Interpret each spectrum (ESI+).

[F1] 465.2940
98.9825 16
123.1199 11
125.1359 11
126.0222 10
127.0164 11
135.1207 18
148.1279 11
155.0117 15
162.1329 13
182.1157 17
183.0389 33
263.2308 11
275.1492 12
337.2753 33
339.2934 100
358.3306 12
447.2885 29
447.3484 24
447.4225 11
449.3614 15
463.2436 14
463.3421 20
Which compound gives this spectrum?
Tentative composition C23H46O7P+. This scan alone may not settle the call. Much of the strong signal is not assigned to this ion. Retention time: 9.1 min.

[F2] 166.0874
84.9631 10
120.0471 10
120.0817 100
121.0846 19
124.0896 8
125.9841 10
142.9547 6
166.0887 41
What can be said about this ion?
[M+H]+ of C9H11NO2, probably Phenylalanine, NC(Cc1ccccc1)C(=O)O. Likely class: Carboxylic acids and derivatives. This scan alone may not settle the call. Retention time: 8.2 min.
Possible structures for C9H11NO2 [M+H]+ (probability): Phenylalanine, NC(Cc1ccccc1)C(=O)O: 0.83; other: 0.17
Peak assignments: 120.0817 = C8H10N+ phenylalanine immonium

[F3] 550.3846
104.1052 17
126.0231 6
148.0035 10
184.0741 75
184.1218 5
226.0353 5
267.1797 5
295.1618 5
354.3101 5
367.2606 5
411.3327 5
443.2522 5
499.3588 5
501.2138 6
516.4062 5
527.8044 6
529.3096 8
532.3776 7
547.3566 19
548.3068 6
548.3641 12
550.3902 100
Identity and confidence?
Likely formula C28H56NO7P ([M+H]+, ion C28H57NO7P+). Likely class: Glycerophospholipids. Retention time: 8.5 min.
Peak assignments: 550.3902 = C28H57NO7P+ (precursor); 532.3776 = C28H55NO6P+ loss of H2O; 367.2606 = C18H40O5P+; 104.1052 = C5H14NO+

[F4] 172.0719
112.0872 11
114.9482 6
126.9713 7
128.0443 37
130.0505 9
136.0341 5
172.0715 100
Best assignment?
Tentatively Metronidazole, Cc1ncc([N+](=O)[O-])n1CCO (C6H9N3O3, [M+H]+). Likely class: Azoles. Retention time: 9.6 min.
Possible structures for C6H9N3O3 [M+H]+ (probability): Metronidazole, Cc1ncc([N+](=O)[O-])n1CCO: 0.69; 2-(2-methyl-4-nitroimidazol-1-yl)ethanol, Cc1nc([N+](=O)[O-])cn1CCO: 0.04; other: 0.27
Peak assignments: 172.0715 = C6H10N3O3+ (precursor); 128.0443 = C4H6N3O2+ loss of C2H4O

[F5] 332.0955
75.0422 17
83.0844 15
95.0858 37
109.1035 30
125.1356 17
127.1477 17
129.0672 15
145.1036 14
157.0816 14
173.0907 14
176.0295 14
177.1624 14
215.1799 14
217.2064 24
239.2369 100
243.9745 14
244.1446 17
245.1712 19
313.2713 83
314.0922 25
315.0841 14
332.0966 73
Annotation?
Tentative composition C11H19NNaO9+. Another ion of the same compound would help confirm this. Much of the strong signal is not assigned to this ion. Retention time: 9.4 min.

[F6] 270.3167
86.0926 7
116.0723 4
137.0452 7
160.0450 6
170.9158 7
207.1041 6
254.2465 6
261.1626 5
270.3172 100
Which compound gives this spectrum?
Tentative composition C18H40N+. This scan alone may not settle the call. Retention time: 9.3 min.

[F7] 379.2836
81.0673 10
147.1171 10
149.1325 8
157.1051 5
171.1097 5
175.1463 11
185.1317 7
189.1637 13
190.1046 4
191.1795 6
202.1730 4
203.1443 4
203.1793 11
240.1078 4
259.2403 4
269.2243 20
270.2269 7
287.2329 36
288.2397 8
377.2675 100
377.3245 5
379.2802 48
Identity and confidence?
The ion is C23H39O4+. Retention time: 9.0 min.

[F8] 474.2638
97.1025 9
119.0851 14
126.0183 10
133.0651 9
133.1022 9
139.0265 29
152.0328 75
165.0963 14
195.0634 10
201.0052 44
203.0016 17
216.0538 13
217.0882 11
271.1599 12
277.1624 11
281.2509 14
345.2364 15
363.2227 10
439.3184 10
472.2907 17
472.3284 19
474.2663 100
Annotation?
Likely formula C25H41NO4S ([M+Na]+, ion C25H41NNaO4S+). Likely class: Prenol lipids. This scan alone may not settle the call. Retention time: 8.0 min.
Possible structures for C25H41NO4S [M+Na]+ (probability): CC(=O)NC(CS(=O)CC=C(C)CCC=C(C)CCC=C(C)CCC=C(C)C)C(=O)O: 0.35; other: 0.65
Peak assignments: 474.2663 = C25H41NNaO4S+ (precursor); 345.2364 = C20H34NaO3+; 133.1022 = C10H13+; 133.0651 = C9H9O+; 126.0183 = C5H4NO3+; 119.0851 = C9H11+; 97.1025 = C7H13+

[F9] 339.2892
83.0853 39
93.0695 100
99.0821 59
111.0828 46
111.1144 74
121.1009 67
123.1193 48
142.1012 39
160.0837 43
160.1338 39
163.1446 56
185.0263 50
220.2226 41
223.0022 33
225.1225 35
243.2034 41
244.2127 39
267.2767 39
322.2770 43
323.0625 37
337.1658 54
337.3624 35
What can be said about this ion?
By mass alone: 99.0821 C6H11O+, 83.0853 C6H11+. Retention time: 9.6 min.

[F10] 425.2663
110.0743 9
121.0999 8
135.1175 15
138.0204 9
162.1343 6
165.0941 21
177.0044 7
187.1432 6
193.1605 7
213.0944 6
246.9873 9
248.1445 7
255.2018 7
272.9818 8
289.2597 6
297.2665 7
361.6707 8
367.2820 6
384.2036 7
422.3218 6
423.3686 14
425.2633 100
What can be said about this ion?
Tentative composition C20H42O7P+. This scan alone may not settle the call. Retention time: 8.9 min.

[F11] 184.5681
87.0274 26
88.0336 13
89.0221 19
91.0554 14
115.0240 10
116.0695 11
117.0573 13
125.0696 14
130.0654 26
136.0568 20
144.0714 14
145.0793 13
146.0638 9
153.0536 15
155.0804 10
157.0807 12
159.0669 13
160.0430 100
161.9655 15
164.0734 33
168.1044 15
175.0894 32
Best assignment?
Not annotated. Retention time: 8.8 min.

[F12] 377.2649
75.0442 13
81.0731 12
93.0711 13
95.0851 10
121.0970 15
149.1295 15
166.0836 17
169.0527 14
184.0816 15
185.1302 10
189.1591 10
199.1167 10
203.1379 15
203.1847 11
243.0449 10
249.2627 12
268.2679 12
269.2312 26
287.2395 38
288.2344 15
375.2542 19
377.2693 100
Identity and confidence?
Tentative composition C21H38NaO4+. Another ion of the same compound would help confirm this. Retention time: 8.9 min.

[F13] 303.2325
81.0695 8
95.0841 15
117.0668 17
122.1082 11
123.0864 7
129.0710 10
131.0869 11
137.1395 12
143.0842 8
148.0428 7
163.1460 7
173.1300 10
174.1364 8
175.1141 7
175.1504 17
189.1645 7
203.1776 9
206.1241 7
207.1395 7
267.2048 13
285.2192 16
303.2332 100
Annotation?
The ion is C20H31O2+. Retention time: 7.8 min.

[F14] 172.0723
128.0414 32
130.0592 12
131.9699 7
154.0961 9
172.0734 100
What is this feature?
Tentative composition C6H10N3O3+. Retention time: 8.9 min.

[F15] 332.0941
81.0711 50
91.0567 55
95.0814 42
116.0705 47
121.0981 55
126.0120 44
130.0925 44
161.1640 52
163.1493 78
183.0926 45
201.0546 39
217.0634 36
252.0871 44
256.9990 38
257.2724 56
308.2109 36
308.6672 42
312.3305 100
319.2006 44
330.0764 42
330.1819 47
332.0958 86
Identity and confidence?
Tentative composition C11H19NNaO9+. Another ion of the same compound would help confirm this. Retention time: 8.4 min.

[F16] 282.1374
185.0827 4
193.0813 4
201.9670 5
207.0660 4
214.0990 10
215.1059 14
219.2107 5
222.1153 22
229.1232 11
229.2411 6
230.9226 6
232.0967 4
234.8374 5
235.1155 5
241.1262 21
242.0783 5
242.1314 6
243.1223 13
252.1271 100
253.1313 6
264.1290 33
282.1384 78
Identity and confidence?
Precursor loses CH2O to 252.1271, C2H4O2 to 222.1153. Retention time: 9.3 min.

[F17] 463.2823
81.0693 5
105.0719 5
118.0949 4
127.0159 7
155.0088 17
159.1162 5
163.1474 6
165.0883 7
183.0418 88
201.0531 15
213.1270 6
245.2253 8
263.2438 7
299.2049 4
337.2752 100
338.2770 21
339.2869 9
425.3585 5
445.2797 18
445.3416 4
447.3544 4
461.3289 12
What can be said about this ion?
[M+H]+ of C23H43O7P; probably CCCCCC=CCC=CCCCCCCCC(=O)OCC(O)COP(=O)(O)OCC or a near isomer. Retention time: 8.4 min.
Possible structures for C23H43O7P [M+H]+ (probability): CCCCCC=CCC=CCCCCCCCC(=O)OCC(O)COP(=O)(O)OCC: 0.72; other: 0.28
Peak assignments: 339.2869 = C21H39O3+; 337.2752 = C21H37O3+; 245.2253 = C18H29+; 183.0418 = C5H12O5P+; 163.1474 = C12H19+; 159.1162 = C12H15+; 155.0088 = C3H8O5P+; 127.0159 = C2H8O4P+; 81.0693 = C6H9+

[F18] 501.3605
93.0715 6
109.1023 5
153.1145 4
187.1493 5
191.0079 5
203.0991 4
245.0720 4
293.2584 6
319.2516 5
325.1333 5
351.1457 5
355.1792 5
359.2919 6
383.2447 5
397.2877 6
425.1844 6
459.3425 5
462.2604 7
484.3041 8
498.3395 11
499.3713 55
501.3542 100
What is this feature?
By mass alone: 109.1023 C8H13+, 93.0715 C7H9+. Retention time: 8.6 min.

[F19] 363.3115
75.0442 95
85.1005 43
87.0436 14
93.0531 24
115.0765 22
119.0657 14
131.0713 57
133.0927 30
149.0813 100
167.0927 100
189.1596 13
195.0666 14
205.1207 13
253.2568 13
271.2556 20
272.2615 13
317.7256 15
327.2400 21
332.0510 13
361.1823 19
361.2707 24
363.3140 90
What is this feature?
By mass alone: 93.0531 C3H9O3+, 87.0436 C4H7O2+, 85.1005 C6H13+, 75.0442 C3H7O2+. Formula candidates: C20H43O5+, score 0.42. Retention time: 8.3 min.

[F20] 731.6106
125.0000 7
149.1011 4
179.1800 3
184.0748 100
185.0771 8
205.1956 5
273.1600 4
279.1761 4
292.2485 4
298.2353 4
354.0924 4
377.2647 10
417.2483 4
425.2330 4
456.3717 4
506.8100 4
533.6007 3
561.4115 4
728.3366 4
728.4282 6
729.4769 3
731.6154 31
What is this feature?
Tentative composition C41H84N2O6P+. Likely class: Sphingolipids. Retention time: 9.3 min.
Peak assignments: 298.2353 = C17H32NO3+; 205.1956 = C15H25+; 125.0000 = C2H6O4P+

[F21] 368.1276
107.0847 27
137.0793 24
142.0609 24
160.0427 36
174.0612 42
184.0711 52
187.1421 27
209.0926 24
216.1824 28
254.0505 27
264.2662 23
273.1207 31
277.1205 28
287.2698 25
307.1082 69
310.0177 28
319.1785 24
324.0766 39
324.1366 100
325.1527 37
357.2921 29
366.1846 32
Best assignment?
Precursor loses CO2 to 324.1366. Retention time: 9.6 min.

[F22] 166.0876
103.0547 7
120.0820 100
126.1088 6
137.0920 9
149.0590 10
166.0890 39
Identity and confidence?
Precursor loses CH2O2 to 120.0820. By mass alone: 103.0547 C8H7+. Formula candidates: C9H12NO2+, score 0.48. Retention time: 8.7 min.

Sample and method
Source: Mus musculus
Mass spectrometer: maXis
Material: feces
Treatment: high-fat diet
Genotype: Cd8a knockout
Strain: C57Bl/6
Antibiotics: ampicillin, vancomycin, neomycin, metronidazole
Time: 11 months
Health: NASH, obesity, HCC,CD8KO, ABX
Method: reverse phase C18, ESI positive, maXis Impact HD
Extract: ethanol-water (9:1)
Dataset: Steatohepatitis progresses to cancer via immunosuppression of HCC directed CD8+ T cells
